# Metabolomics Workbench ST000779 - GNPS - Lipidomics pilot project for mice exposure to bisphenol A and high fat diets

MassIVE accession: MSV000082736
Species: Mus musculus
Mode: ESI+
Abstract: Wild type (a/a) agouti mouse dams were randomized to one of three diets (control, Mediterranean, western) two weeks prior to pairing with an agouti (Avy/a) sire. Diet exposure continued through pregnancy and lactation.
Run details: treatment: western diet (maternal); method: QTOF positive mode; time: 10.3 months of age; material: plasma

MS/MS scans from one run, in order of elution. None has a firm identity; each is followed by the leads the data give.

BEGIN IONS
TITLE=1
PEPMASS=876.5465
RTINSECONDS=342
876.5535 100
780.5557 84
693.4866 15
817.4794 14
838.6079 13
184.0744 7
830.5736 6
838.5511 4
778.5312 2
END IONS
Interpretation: Ion formula probably C50H80NNaO8P+.

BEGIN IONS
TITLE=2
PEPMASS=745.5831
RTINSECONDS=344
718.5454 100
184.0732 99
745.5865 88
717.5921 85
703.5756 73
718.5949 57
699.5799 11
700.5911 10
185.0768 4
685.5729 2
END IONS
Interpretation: Neutral losses: C2H2O to 703.5756, CH2O2 to 699.5799. Formula: undetermined. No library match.

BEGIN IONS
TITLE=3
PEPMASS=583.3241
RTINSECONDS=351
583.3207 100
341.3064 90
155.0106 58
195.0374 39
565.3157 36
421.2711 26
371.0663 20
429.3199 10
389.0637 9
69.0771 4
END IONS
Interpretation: Neutral losses: H2O to 565.3157, C6H10O5 to 421.2711. Formula: undetermined. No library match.

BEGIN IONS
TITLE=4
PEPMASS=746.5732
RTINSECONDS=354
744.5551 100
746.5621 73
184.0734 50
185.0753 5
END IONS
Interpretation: Ion formula probably C41H81NO8P+.

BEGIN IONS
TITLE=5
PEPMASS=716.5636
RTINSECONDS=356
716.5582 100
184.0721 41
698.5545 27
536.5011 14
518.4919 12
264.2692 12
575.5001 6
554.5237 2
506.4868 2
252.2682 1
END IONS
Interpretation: Neutral losses: H2O to 698.5545, C6H12O6 to 536.5011. Formula: undetermined. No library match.

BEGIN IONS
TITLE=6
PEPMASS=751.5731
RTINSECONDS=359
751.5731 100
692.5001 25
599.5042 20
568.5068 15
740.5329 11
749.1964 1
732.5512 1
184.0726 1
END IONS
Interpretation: Probably SM 36:2;O2, C41H81N2O6P, as [M+Na]+. (p = 0.87).
Annotated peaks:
751.5731 C41H81N2NaO6P+ precursor
692.5001 C38H72NNaO6P+

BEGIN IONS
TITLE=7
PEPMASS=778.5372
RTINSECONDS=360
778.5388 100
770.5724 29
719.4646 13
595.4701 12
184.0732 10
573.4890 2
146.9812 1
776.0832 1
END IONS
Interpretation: Ion formula probably C42H78NNaO8P+. Likely class: Glycerophospholipids. (p = 0.79).
Annotated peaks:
778.5388 C42H78NNaO8P+ precursor
719.4646 C39H69NaO8P+

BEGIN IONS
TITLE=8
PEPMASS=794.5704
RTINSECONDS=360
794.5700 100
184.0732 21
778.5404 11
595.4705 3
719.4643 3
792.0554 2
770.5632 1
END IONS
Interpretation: Ion formula probably C45H81NO8P+. (p = 0.56).
Annotated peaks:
794.5700 C45H81NO8P+ precursor
778.5404 C44H77NO8P+
184.0732 C5H15NO4P+

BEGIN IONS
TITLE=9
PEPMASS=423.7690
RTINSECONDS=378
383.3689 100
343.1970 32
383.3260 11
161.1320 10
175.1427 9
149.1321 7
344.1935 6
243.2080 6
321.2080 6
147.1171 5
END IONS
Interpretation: By mass alone: 161.1320 C12H17+, 149.1321 C11H17+, 147.1171 C11H15+. Formula: undetermined. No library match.

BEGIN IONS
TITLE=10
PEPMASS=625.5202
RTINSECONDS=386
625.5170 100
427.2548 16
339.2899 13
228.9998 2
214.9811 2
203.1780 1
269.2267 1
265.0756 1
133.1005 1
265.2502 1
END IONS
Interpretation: Ion formula probably C41H69O4+.

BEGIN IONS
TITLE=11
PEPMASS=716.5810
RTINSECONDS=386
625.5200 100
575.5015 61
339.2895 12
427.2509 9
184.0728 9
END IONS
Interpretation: Neutral losses: C3H9NO2 to 625.5200. Formula candidates: C44H78NO6+ 0.62. Under C44H78NO6+: assigned ions: 625.5200 C41H69O4+, 575.5015 C37H67O4+, 339.2895 C21H39O3+. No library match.

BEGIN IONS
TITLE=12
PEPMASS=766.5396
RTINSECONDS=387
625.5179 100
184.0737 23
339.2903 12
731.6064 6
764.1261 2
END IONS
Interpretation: Ion formula C43H77NO8P+; adduct and structure open.

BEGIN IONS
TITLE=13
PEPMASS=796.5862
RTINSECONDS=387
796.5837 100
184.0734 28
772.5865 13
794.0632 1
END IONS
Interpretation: Likely formula C45H82NO8P ([M+H]+, ion C45H83NO8P+). (p = 0.85).
Annotated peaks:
796.5837 C45H83NO8P+ precursor
184.0734 C5H15NO4P+

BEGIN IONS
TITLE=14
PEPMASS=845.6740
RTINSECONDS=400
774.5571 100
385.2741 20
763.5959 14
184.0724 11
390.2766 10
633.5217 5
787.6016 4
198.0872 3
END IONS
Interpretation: Ion formula probably C47H94N2O8P+.

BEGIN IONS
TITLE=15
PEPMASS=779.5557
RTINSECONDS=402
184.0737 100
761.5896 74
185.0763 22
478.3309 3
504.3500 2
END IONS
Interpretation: Likely formula C40H76NO10P ([M+NH4]+, ion C40H80N2O10P+). (p = 0.72).
Annotated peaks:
184.0737 C5H15NO4P+

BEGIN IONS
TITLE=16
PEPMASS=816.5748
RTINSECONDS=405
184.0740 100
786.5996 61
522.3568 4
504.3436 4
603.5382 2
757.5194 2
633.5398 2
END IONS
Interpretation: A weak lead: PC 36:3;O2, C44H82NO10P, [M+H]+. The call may need more than this one scan. (p = 0.53).
Annotated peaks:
522.3568 C26H53NO7P+
184.0740 C5H15NO4P+

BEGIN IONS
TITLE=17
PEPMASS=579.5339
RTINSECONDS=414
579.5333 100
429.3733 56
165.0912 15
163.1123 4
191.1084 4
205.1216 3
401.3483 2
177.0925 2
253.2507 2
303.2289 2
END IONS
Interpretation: By mass alone: 163.1123 C11H15O+. Formula candidates: C37H71O4+ 0.23. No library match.

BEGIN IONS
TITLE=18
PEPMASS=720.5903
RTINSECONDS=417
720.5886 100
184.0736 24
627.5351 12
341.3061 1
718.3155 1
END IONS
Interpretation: Likely formula C40H82NO7P ([M+H]+, ion C40H83NO7P+). Likely class: Glycerophospholipids. (p = 0.90).
Annotated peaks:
720.5886 C40H83NO7P+ precursor
184.0736 C5H15NO4P+

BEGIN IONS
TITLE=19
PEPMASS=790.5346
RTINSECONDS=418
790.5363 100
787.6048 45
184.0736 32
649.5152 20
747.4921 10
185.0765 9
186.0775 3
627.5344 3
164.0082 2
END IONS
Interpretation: Ion formula C45H77NO8P+; adduct and structure open.

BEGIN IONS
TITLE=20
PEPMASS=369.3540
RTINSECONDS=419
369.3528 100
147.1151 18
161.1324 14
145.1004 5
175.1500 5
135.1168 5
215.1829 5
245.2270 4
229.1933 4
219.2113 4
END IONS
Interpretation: By mass alone: 161.1324 C12H17+, 135.1168 C10H15+. Formula: undetermined. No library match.

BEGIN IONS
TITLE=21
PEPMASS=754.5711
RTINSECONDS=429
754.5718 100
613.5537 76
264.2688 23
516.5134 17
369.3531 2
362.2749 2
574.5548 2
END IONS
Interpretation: Neutral losses: C2H8NO4P to 613.5537. Formula candidates: C43H81NO7P+ 0.15. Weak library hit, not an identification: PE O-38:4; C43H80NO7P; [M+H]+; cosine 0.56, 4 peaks.

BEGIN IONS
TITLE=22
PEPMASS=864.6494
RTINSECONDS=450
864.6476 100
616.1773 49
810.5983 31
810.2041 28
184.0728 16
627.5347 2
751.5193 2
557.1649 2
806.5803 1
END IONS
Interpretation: Ion formula probably C50H91NO8P+.

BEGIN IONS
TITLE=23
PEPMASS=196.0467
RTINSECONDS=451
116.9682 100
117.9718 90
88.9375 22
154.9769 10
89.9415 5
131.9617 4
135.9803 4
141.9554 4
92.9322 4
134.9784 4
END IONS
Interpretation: Reads as inorganic or metal-containing ion. (p = 0.80)

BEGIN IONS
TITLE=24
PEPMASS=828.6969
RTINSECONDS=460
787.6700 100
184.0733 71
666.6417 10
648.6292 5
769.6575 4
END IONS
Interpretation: Ion formula probably C47H95N3O6P+. Likely class: Sphingolipids. (p = 0.81).
Annotated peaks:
787.6700 C45H92N2O6P+
648.6292 C42H82NO3+
184.0733 C5H15NO4P+

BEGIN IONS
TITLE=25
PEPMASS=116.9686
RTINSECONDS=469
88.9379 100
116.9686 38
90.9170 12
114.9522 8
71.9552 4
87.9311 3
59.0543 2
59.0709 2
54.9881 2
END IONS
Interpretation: Reads as inorganic or metal-containing ion. (p = 0.80)

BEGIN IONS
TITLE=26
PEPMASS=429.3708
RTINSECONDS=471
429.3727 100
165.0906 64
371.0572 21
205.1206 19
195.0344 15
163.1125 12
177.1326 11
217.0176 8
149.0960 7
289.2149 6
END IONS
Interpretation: Likely formula C29H48O2 ([M+H]+, ion C29H49O2+). Likely class: Prenol lipids. (p = 0.79).
Structure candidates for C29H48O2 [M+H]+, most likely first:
25% Cc1c(C)c2c(c(C)c1O)CCC(C)(C=CCC(C)CCCC(C)CCCC(C)C)O2
3% C=C(C)C(CCC(C)CCCC(C)C)CCC1(C)CCc2c(C)c(O)c(C)c(C)c2O1
72% other
Annotated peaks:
429.3727 C29H49O2+ precursor
165.0906 C10H13O2+
163.1125 C11H15O+
149.0960 C10H13O+

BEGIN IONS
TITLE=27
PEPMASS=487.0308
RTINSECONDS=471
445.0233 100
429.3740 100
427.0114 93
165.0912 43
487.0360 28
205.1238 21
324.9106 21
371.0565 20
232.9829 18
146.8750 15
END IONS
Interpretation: Neutral losses: C2H4O2 to 427.0114. Formula: undetermined. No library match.

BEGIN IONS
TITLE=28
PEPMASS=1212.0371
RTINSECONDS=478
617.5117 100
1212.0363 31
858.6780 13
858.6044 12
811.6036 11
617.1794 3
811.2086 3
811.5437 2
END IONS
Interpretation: Ion formula C74H140NaO10+; adduct and structure open. This ion alone may not settle the call. Much of the strong signal is not assigned to this ion.

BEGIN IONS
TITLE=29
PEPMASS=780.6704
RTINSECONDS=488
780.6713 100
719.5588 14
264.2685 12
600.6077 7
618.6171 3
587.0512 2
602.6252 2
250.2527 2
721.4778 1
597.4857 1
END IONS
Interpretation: Ion formula C47H90NO7+; adduct and structure open. (p = 0.96).
Annotated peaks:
780.6713 C47H90NO7+ precursor
618.6171 C41H80NO2+
602.6252 C41H80NO+
600.6077 C41H78NO+
264.2685 C18H34N+
250.2527 C17H32N+

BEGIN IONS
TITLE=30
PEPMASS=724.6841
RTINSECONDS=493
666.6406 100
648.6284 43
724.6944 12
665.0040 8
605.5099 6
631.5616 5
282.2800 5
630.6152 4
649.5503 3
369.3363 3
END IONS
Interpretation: Formula candidates: C45H90NO5+ 0.48. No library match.

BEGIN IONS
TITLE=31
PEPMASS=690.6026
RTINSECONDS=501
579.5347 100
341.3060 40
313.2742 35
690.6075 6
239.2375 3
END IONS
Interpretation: Ion formula probably C43H80NO5+.
Annotated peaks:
690.6075 C43H80NO5+ precursor
579.5347 C37H71O4+
341.3060 C21H41O3+
313.2742 C19H37O3+

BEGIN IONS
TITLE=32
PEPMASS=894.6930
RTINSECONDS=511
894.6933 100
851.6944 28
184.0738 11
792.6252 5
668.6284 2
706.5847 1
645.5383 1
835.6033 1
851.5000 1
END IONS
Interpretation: Probably PC 44:4, C52H96NO8P, as [M+H]+. (p = 0.86).
Annotated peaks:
894.6933 C52H97NO8P+ precursor
851.6944 C51H96O7P+
792.6252 C47H87NO6P+
184.0738 C5H15NO4P+

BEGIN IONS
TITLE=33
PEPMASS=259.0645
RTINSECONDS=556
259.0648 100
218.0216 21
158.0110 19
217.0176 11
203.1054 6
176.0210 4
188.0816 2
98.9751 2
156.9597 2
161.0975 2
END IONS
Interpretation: Probably not a sample metabolite as such: iron adduct ion, FeC13H17NO+. (p = 0.67)

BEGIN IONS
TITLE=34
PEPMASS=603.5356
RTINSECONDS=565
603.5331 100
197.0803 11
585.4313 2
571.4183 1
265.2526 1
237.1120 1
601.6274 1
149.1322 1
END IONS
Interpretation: Ion formula probably C39H71O4+. (p = 0.66).
Annotated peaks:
603.5331 C39H71O4+ precursor
265.2526 C18H33O+
237.1120 C13H17O4+
197.0803 C10H13O4+
149.1322 C11H17+
